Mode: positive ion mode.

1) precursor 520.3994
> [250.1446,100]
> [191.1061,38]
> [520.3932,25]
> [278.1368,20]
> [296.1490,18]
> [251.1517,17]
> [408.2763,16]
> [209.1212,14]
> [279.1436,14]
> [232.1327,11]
Formula candidates: C31H54NO5+ (score 0.68, explains 81%). Under C31H54NO5+: main product ions: 408.2763 C23H38NO5+, 296.1490 C15H22NO5+, 278.1368 C15H20NO4+, 250.1446 C14H20NO3+, 232.1327 C14H18NO2+, 191.1061 C12H15O2+. tR 8.8 min.

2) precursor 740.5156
> [599.4982,100]
> [600.5062,38] C35H71NO4P+ loss of C6H4O4
> [263.2402,19]
> [306.2758,19]
> [123.1167,16] C9H15+
> [601.5095,11]
> [95.0863,11] C7H11+
> [163.1496,10]
> [133.0974,9]
> [251.1993,9] C16H27O2+
C41H75NO8P+; most likely C41H74NO8P as [M+H]+. No structure assigned. Likely class: Glycerophospholipids. Estimated probability 0.71. tR 9.7 min.

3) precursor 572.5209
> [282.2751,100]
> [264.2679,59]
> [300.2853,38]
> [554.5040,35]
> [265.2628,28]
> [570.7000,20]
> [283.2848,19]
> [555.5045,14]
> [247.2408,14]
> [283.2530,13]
The ion is C34H70NO5+. A better scan would help confirm this. Some main peaks are unassigned, so the spectrum may be mixed. tR 9.3 min.

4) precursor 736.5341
> [736.5357,100] precursor
> [593.5606,21]
> [282.2841,11]
> [554.5228,10] C36H69NNaO+ loss of C4H6O8
> [298.1522,5]
> [184.0743,5]
> [169.0433,4]
> [575.5236,4] C34H71O6+ loss of C6H4NNaO3
> [114.1336,4]
> [99.0803,4] C6H11O+
Ion formula probably C40H75NNaO9+. Likely class: Sphingolipids. This ion alone may not settle the call. Estimated probability 0.89. tR 8.7 min.

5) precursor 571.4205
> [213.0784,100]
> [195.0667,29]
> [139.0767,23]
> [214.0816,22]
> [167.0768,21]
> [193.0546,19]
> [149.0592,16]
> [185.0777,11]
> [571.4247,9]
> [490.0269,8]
Ion formula probably C32H59O8+. This ion alone may not settle the call. Some main peaks are unassigned, so the spectrum may be mixed. tR 8.7 min.

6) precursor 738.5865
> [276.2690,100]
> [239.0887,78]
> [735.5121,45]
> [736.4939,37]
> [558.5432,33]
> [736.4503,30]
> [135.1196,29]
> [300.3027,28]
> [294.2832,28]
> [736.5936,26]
Ion formula probably C43H80NO8+. Some main peaks are unassigned, so the spectrum may be mixed. tR 9.3 min.

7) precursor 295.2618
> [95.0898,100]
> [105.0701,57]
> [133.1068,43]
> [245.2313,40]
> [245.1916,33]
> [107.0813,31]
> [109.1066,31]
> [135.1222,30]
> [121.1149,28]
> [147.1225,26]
No annotation. tR 8.3 min.

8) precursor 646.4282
> [646.4347,100] precursor
> [586.4107,52]
> [280.1586,41]
> [234.1435,25]
> [474.2953,24]
> [262.1443,22] C15H20NO3+
> [474.2774,21]
> [587.4047,20]
> [207.1487,19]
> [526.3807,18]
C35H61NNaO8+; most likely C35H61NO8 as [M+Na]+. No structure assigned. A better scan would help confirm this. Estimated probability 0.71. tR 8.4 min.

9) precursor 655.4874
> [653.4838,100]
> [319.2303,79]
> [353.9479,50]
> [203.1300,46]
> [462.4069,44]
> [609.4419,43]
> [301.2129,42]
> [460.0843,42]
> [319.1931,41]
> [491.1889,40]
Losses from the precursor: C2H6O to 609.4419. tR 9.1 min.

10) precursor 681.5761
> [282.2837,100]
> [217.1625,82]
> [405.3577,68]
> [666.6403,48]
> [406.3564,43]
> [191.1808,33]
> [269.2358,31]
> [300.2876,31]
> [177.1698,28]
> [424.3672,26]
Ion formula probably C40H77N2O6+. Some main peaks are unassigned, so the spectrum may be mixed. tR 9.6 min.

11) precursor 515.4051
> [483.3825,100] C30H52NaO3+ loss of CH4O
> [515.4065,82] precursor
> [484.3848,29]
> [161.0600,4]
> [485.3888,3]
> [483.2720,3]
> [495.4948,3]
> [501.3787,3]
> [232.1142,3]
> [387.3987,2]
[M+Na]+ of C31H56O4; best candidate, uncertain: COC(C)(C)CCCC(C)(O)C1CCC2(C)C1C(O)CC1C3(C)CCC(O)C(C)(C)C3CCC12C. A better scan would help confirm this. Estimated probability 0.66. tR 9.6 min.
Candidates for C31H56O4 [M+Na]+, with the chance of each: COC(C)(C)CCCC(C)(O)C1CCC2(C)C1C(O)CC1C3(C)CCC(O)C(C)(C)C3CCC12C 0.66; something else 0.34

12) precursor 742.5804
> [276.2698,100] C19H34N+
> [277.2679,34]
> [544.5219,28]
> [259.2386,23]
> [286.2694,22]
> [294.2811,18] C19H36NO+
> [262.2523,16] C18H32N+
> [546.5229,15] C36H68NO2+ loss of C6H12O7
> [562.5341,12] C40H68N+ loss of C2H12O9
> [724.5850,11]
Likely the lipid HexCer 36:2;O3 (C42H79NO9, [M+H]+). Estimated probability 0.74. tR 9.1 min.

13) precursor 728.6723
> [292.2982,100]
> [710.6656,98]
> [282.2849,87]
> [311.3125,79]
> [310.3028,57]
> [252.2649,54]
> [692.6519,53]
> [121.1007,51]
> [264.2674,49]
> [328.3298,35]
A weak lead: Cer 44:0;O5, C44H89NO6, [M+H]+. tR 9.7 min.

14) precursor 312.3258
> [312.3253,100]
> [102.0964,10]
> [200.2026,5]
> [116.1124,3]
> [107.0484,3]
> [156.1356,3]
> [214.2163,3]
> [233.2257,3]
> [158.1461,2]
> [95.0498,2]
Ion formula probably C20H42NO+. tR 8.4 min.

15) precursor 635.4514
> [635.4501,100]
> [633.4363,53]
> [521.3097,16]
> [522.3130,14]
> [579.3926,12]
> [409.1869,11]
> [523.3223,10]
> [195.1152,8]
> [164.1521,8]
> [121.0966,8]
Losses from the precursor: C4H8 to 579.3926. tR 9.2 min.

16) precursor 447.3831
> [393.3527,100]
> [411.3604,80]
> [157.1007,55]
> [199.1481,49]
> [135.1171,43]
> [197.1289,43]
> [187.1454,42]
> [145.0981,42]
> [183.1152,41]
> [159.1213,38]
Ion formula probably C29H51O3+. Some main peaks are unassigned, so the spectrum may be mixed. tR 9.6 min.

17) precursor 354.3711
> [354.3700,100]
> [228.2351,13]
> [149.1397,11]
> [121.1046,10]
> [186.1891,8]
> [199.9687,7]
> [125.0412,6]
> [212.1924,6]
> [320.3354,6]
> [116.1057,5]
Ion formula probably C23H48NO+. A better scan would help confirm this. tR 9.2 min.

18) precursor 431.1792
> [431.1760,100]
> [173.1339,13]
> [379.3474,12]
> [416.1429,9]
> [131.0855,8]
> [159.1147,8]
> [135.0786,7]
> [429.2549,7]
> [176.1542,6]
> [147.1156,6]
Low-mass fragments fit 131.0855 C10H11+. tR 8.6 min.

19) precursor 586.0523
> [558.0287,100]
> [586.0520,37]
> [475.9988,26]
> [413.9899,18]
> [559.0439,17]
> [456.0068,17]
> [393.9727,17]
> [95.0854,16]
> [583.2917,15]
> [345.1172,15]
Losses from the precursor: HCN to 559.0439. Low-mass fragments fit 95.0854 C7H11+. tR 9.2 min.

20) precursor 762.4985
> [184.0734,100]
> [622.4872,40] C40H64NO4+ loss of CH10NaO4P
> [120.9626,28]
> [621.4704,28]
> [387.1239,21]
> [321.2429,21] C20H33O3+
> [163.9967,20]
> [760.5735,19]
> [720.4599,18] C38H68NNaO8P+ loss of C3H6
> [759.5818,18]
Ion formula probably C41H74NNaO8P+. A better scan would help confirm this. Estimated probability 0.68. tR 9.7 min.

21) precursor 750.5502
> [750.5472,100] precursor
> [334.1712,6]
> [607.5102,3]
> [239.2394,3]
> [288.1701,2]
> [607.5566,2]
> [496.3269,2]
> [491.3410,2]
> [95.0868,2] C7H11+
> [424.3702,2]
Ion formula probably C41H77NNaO9+. This ion alone may not settle the call. Estimated probability 0.84. tR 8.8 min.

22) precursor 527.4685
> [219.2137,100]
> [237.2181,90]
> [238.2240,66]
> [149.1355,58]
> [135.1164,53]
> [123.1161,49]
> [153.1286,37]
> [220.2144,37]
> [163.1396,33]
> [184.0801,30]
The ion is C32H63O5+. A better scan would help confirm this. Some main peaks are unassigned, so the spectrum may be mixed. tR 8.7 min.

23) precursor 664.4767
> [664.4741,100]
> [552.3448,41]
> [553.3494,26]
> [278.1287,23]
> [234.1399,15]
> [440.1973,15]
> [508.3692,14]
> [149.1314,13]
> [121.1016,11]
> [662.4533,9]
Low-mass fragments fit 121.1016 C9H13+. tR 9.1 min.

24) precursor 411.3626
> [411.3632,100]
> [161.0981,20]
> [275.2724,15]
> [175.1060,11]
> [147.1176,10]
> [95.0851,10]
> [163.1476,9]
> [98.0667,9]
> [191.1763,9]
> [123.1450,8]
Ion formula probably C29H47O+. tR 9.7 min.

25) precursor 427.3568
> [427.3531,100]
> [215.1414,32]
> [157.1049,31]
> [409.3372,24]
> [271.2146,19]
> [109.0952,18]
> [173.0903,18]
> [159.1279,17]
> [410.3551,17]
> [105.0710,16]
Ion formula probably C29H47O2+. Some main peaks are unassigned, so the spectrum may be mixed. tR 8.5 min.

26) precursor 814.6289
> [184.0756,100] C12H10NO+
> [634.5737,55] C40H76NO4+ loss of C6H13O4P
> [635.5842,47]
> [278.2413,24]
> [260.2436,21]
> [175.1478,17] C13H19+
> [652.5621,17]
> [261.2204,16] C18H29O+
> [533.2696,16]
> [591.5039,16]
Likely the lipid PC 38:2 (C46H88NO8P, [M+H]+). Estimated probability 0.74. tR 8.9 min.

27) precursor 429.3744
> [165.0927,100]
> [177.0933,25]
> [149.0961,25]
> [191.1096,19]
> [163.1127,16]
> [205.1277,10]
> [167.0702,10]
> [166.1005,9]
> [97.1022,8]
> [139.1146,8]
Ion formula probably C29H49O2+. Some main peaks are unassigned, so the spectrum may be mixed. tR 9.2 min.

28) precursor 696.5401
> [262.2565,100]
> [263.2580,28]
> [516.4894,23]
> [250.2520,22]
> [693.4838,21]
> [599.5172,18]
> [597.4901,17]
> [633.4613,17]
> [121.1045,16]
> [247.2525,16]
Ion formula probably C40H74NO8+. Some main peaks are unassigned, so the spectrum may be mixed. tR 8.6 min.

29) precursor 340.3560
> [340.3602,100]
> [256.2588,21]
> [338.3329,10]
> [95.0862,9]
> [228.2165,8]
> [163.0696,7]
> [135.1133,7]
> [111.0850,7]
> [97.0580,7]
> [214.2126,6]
The ion is C22H46NO+. A better scan would help confirm this. tR 9.0 min.

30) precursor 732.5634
> [552.5121,100] C38H66NO+ loss of C2H12O9
> [262.2575,84]
> [280.2646,83] C18H34NO+
> [298.2727,41] C18H36NO2+
> [570.5048,38] C34H68NO5+ loss of C6H10O5
> [553.5061,36]
> [263.2502,32]
> [245.2263,25] C18H29+
> [272.2677,23]
> [299.2751,19]
Ion formula probably C40H78NO10+. Estimated probability 0.74. tR 8.4 min.

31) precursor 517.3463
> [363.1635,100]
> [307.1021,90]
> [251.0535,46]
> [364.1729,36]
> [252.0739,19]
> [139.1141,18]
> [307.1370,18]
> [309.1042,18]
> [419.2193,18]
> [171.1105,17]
The ion is C31H50O4P+. A better scan would help confirm this. Some main peaks are unassigned, so the spectrum may be mixed. tR 8.9 min.

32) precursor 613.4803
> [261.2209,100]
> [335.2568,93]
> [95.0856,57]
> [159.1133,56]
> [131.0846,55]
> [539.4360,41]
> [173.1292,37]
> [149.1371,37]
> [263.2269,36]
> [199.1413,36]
C39H65O5+; most likely C39H64O5 as [M+H]+. No structure assigned. tR 8.3 min.

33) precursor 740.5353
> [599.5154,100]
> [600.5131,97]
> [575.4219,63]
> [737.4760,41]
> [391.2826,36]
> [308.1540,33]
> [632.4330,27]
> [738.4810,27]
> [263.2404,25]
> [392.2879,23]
Losses from the precursor: C2H8NO4P to 599.5154. tR 9.5 min.

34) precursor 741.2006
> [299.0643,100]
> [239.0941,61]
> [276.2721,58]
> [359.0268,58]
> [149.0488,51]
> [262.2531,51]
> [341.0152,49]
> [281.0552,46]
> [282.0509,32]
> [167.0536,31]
Reads as siloxane background ion. A better scan would help confirm this. Estimated probability 0.88. tR 9.1 min.

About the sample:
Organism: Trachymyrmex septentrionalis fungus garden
Instrument: maXis
Preparation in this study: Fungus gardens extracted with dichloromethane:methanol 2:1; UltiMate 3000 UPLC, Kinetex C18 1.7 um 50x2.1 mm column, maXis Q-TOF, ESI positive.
Extract: dichloromethane-methanol 2:1
Material: fungus garden
Latitude and longitude as deposited: 34.68 N, 78.60 W
Method: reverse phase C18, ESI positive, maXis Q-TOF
Project: IIN - Fungus-growing T. septentrionalis Gardens Extracts LC-MS/MS
